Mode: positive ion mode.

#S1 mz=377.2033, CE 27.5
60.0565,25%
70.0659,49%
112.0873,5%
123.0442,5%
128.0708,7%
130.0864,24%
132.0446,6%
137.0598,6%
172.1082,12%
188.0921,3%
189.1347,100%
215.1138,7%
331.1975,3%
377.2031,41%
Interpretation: By mass alone: 172.1082 C7H14N3O2+, 130.0864 C6H12NO2+, 128.0708 C6H10NO2+, 112.0873 C5H10N3+.

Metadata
Organism listed for the study: Macadamia ternifolia
MS platform: Q Exactive
Project: Reference metabolome of Macadamia ternifolia, several tissues, redundant spectra removed
